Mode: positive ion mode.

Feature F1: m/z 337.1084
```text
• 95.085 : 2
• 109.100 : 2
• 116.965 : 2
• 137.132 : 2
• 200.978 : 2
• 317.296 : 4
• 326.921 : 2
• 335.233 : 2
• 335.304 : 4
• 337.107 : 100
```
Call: Best ion formula, uncertain: C18H18NaO5+. This scan alone may not settle the call. RT 508 s.

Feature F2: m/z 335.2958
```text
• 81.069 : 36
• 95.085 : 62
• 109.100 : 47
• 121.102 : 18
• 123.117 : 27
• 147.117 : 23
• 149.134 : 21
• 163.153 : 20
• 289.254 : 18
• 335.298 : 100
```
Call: Tentatively the lipid FA 20:3 ethyl ester (C22H38O2, [M+H]+). Confidence 0.53. RT 504 s.
Peak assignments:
335.298 precursor
289.254 C20H33O+ (C2H6O lost)
149.134 C11H17+
147.117 C11H15+
123.117 C9H15+
121.102 C9H13+
109.100 C8H13+
95.085 C7H11+
81.069 C6H9+

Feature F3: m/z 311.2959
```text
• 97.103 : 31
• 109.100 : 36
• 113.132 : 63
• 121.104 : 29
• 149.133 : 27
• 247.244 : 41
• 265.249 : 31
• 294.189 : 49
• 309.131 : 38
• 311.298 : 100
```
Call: C20H39O2+; most likely C20H38O2 as [M+H]+. No structure assigned. RT 507 s.

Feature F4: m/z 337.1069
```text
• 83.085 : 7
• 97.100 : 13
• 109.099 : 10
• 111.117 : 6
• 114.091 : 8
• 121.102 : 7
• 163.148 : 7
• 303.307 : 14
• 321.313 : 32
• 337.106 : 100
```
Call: Best ion formula, uncertain: C18H18NaO5+. Another ion of the same compound would help confirm this. RT 499 s.

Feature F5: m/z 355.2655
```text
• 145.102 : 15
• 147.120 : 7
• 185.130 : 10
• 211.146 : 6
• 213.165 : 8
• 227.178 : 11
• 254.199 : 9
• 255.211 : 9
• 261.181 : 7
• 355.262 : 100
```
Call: Best ion formula, uncertain: C24H35O2+. Confidence 0.78. RT 512 s.
Peak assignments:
355.262 precursor
255.211 C19H27+
227.178 C17H23+
213.165 C16H21+
211.146 C16H19+
145.102 C11H13+

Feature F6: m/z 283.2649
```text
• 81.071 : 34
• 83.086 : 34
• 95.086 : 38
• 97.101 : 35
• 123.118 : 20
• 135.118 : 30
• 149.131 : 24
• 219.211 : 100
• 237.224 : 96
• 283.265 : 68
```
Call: C18H35O2+; most likely C18H34O2 as [M+H]+. No structure assigned. Confidence 0.85. RT 491 s.
Peak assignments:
283.265 precursor
219.211 C16H27+ (C2H8O2 lost)
149.131 C11H17+
135.118 C10H15+
123.118 C9H15+
97.101 C7H13+
95.086 C7H11+
83.086 C6H11+
81.071 C6H9+

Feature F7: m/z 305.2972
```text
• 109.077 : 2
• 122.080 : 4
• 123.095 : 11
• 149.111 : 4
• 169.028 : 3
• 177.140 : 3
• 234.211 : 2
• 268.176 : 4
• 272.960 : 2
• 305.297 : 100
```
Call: Small ions: 109.077 C6H9N2+. RT 504 s.

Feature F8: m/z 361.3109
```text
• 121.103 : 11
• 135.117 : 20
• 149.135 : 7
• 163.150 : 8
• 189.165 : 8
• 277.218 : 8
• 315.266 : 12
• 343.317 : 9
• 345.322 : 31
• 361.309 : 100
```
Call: Mass differences fit C2H6O to 315.266. Small ions: 121.103 C9H13+. RT 512 s.

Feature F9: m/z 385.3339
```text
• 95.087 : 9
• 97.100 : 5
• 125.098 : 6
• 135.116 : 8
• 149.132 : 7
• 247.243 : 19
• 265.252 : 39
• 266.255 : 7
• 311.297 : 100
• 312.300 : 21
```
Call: C23H45O4+; most likely C23H44O4 as [M+H]+. No structure assigned. Confidence 0.76. RT 507 s.
Peak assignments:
311.297 C20H39O2+ (C3H6O2 lost)
265.252 C18H33O+
149.132 C11H17+
135.116 C10H15+
125.098 C8H13O+
97.100 C7H13+
95.087 C7H11+

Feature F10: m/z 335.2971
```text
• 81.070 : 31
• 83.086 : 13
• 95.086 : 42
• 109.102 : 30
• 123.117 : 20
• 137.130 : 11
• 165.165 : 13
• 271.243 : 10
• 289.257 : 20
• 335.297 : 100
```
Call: C22H39O2+; most likely C22H38O2 as [M+H]+. No structure assigned. Confidence 0.71. RT 505 s.
Peak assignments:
335.297 precursor
271.243 C20H31+ (C2H8O2 lost)
165.165 C12H21+
123.117 C9H15+
109.102 C8H13+
95.086 C7H11+
83.086 C6H11+
81.070 C6H9+

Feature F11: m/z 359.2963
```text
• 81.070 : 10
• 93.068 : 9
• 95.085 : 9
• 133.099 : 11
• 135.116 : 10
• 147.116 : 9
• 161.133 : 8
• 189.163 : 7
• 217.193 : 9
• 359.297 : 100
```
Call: The ion is C24H39O2+. RT 493 s.

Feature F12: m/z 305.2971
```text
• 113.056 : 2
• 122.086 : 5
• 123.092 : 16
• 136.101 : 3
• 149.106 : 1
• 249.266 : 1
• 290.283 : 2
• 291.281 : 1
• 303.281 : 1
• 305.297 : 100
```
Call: Ranked ion formulas (unconfirmed): C20H37N2+ (52% of fragment height). RT 508 s.

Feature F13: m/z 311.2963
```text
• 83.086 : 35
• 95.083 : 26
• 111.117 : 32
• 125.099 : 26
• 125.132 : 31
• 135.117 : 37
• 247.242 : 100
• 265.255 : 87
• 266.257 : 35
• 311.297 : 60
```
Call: C20H39O2+; most likely C20H38O2 as [M+H]+. No structure assigned. Likely class: Fatty Acyls. Confidence 0.76. RT 490 s.
Peak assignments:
311.297 precursor
265.255 C18H33O+ (C2H6O lost)
247.242 C18H31+ (C2H8O2 lost)
135.117 C10H15+
125.132 C9H17+
111.117 C8H15+
83.086 C6H11+

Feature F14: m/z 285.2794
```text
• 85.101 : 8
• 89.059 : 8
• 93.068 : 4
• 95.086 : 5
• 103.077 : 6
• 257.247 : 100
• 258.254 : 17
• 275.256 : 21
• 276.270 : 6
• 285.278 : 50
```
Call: Tentatively ethyl hexadecanoate, CCCCCCCCCCCCCCCC(=O)OCC or a related isomer (C18H36O2, [M+H]+). Confidence 0.70. RT 515 s.
Structure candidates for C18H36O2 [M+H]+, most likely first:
ethyl hexadecanoate, CCCCCCCCCCCCCCCC(=O)OCC (70%)
none of these (30%)
Peak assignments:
285.278 precursor
257.247 C16H33O2+ (C2H4 lost)
103.077 C5H11O2+
95.086 C7H11+
85.101 C6H13+

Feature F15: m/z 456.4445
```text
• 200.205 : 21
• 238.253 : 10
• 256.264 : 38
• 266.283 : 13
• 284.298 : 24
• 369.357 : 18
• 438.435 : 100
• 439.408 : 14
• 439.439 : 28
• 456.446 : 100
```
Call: Probably Cer 28:0;O2, C28H57NO3, as [M+H]+. Confidence 0.76. RT 501 s.
Peak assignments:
456.446 precursor
438.435 C28H56NO2+ (H2O lost)
266.283 C18H36N+
256.264 C16H34NO+
238.253 C16H32N+

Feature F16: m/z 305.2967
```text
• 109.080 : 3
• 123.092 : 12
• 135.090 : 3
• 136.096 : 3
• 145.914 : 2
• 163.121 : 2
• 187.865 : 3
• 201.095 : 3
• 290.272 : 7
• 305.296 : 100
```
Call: Small ions: 123.092 C7H11N2+. Ranked ion formulas (unconfirmed): C20H37N2+ (33% of fragment height). RT 505 s.

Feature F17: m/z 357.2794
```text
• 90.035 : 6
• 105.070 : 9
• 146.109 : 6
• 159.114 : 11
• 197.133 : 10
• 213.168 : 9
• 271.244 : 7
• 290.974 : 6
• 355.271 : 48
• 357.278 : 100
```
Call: Best ion formula, uncertain: C24H37O2+. This scan alone may not settle the call. RT 506 s.

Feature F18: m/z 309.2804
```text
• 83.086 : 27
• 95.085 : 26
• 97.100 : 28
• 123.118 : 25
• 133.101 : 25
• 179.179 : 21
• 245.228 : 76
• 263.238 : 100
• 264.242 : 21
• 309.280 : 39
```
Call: Tentatively the lipid FA 18:2 ethyl ester (C20H36O2, [M+H]+). Confidence 0.51. RT 498 s.
Peak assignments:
309.280 precursor
263.238 C18H31O+ (C2H6O lost)
245.228 C18H29+ (C2H8O2 lost)
179.179 C13H23+
133.101 C10H13+
123.118 C9H15+
97.100 C7H13+
95.085 C7H11+
83.086 C6H11+

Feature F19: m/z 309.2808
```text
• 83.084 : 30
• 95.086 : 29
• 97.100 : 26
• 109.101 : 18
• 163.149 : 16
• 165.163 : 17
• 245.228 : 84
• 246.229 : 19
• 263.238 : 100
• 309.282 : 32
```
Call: Tentatively the lipid FA 18:2 ethyl ester (C20H36O2, [M+H]+). Confidence 0.50. RT 495 s.
Peak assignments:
309.282 precursor
263.238 C18H31O+ (C2H6O lost)
245.228 C18H29+ (C2H8O2 lost)
165.163 C12H21+
163.149 C12H19+
109.101 C8H13+
97.100 C7H13+
95.086 C7H11+
83.084 C6H11+

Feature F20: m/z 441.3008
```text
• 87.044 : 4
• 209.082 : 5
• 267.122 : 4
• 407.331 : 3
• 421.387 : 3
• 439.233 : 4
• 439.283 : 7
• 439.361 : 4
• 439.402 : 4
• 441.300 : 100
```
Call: Best ion formula, uncertain: C26H42NaO4+. Another ion of the same compound would help confirm this. RT 507 s.

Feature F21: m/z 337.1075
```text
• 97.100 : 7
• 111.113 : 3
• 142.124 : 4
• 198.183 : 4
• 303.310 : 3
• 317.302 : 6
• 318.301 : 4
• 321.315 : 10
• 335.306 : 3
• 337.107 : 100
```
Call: Best ion formula, uncertain: C18H18NaO5+. This scan alone may not settle the call. RT 500 s.

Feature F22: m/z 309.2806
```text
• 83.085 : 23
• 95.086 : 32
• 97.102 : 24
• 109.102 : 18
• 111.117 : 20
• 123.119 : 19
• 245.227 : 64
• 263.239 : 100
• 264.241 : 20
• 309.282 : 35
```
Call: Tentatively the lipid FA 18:2 ethyl ester (C20H36O2, [M+H]+). Confidence 0.51. RT 496 s.
Peak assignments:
309.282 precursor
263.239 C18H31O+ (C2H6O lost)
245.227 C18H29+ (C2H8O2 lost)
111.117 C8H15+
109.102 C8H13+
97.102 C7H13+
95.086 C7H11+
83.085 C6H11+

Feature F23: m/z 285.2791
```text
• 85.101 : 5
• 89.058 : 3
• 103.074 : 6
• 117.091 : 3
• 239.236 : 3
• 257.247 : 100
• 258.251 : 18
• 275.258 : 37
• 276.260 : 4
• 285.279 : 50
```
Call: Likely ethyl hexadecanoate, CCCCCCCCCCCCCCCC(=O)OCC or a close isomer (C18H36O2, [M+H]+). Confidence 0.73. RT 517 s.
Structure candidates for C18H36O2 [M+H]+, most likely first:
ethyl hexadecanoate, CCCCCCCCCCCCCCCC(=O)OCC (73%)
none of these (27%)
Peak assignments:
285.279 precursor
257.247 C16H33O2+ (C2H4 lost)
103.074 C5H11O2+
85.101 C6H13+

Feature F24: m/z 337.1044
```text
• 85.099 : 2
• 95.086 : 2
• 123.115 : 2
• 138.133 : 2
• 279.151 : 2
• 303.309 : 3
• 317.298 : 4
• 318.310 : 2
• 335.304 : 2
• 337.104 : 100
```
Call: Best ion formula, uncertain: C18H18NaO5+. This scan alone may not settle the call. RT 511 s.

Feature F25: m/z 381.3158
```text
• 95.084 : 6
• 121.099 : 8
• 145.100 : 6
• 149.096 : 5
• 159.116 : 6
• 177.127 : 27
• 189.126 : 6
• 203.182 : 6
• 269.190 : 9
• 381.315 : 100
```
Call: Best ion formula, uncertain: C27H41O+. Confidence 0.54. RT 518 s.
Structure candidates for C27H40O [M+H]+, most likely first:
CC(C)=CCCC(C)C1CCC2C3C=CC4=CC(=O)CCC4(C)C3CCC12C (21%)
CC(C)=CCCC(C)C1CCC2C3=CCC4=CC(=O)CCC4(C)C3CCC21C (7%)
C=C(C)CCCC(C)C1CCC2C3=CCC4=CC(=O)CCC4(C)C3CCC21C (6%)
none of these (66%)
Peak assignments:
381.315 precursor
269.190 C19H25O+
189.126 C13H17O+
177.127 C12H17O+
159.116 C12H15+
149.096 C10H13O+
145.100 C11H13+
95.084 C7H11+

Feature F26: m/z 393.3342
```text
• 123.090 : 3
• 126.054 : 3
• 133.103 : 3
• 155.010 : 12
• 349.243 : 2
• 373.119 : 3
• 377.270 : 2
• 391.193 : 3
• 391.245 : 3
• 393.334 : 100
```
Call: No confident match or formula. RT 514 s.

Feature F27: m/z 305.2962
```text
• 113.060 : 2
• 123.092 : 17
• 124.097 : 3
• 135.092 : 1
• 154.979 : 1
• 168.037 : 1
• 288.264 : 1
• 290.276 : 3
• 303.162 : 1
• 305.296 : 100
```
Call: Best ion formula, uncertain: C20H37N2+. Confidence 0.52. RT 509 s.
Peak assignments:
305.296 precursor
135.092 C8H11N2+
123.092 C7H11N2+

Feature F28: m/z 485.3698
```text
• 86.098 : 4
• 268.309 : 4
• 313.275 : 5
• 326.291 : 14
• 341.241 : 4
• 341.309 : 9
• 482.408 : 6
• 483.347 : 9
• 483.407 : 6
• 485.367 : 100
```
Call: Small ions: 86.098 C5H12N+. Often a marker: 86.098 (leucine or isoleucine immonium); isomers are possible. RT 503 s.

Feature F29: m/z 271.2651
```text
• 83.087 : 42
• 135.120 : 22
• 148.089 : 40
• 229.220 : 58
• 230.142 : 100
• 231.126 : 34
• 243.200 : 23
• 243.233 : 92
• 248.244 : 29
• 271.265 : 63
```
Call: Best ion formula, uncertain: C17H35O2+. This scan alone may not settle the call. RT 502 s.

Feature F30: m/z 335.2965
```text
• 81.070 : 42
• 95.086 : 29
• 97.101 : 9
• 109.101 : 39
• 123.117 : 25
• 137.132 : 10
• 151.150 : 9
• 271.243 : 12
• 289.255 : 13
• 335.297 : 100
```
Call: C22H39O2+; most likely C22H38O2 as [M+H]+. No structure assigned. Confidence 0.73. RT 506 s.
Peak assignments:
335.297 precursor
289.255 C20H33O+ (C2H6O lost)
271.243 C20H31+ (C2H8O2 lost)
137.132 C10H17+
123.117 C9H15+
109.101 C8H13+
97.101 C7H13+
95.086 C7H11+
81.070 C6H9+

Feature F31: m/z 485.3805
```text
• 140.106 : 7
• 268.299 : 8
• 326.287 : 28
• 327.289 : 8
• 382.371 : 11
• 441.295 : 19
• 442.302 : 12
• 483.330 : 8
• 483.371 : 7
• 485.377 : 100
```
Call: No annotation. RT 510 s.

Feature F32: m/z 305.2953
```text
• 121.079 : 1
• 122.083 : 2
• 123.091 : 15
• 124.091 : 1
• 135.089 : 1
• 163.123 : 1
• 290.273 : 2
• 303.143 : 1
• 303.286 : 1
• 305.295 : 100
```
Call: Ranked ion formulas (unconfirmed): C20H37N2+ (45% of fragment height). RT 515 s.

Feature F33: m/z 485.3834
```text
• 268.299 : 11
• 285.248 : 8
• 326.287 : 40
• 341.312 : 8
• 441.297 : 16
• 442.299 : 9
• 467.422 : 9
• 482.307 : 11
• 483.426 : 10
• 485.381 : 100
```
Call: Not annotated. RT 509 s.

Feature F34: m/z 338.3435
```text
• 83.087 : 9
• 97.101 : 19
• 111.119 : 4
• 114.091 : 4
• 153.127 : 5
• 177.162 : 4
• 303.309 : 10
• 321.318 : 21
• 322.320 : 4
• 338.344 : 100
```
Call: Probably FA 22:1 amide, C22H43NO, as [M+H]+. Confidence 0.76. RT 494 s.
Peak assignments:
338.344 precursor
321.318 C22H41O+ (NH3 lost)
153.127 C10H17O+
114.091 C6H12NO+
97.101 C7H13+
83.087 C6H11+

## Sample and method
Organism or sample type: Homo sapiens
Instrument: impact
Run details: extract: ethanol-water (9:1); clinical group: healthy; method: C18 reverse phase, ESI positive, Maxis Impact HD; material: feces; time: day 2
Title: Malawi Legume Study
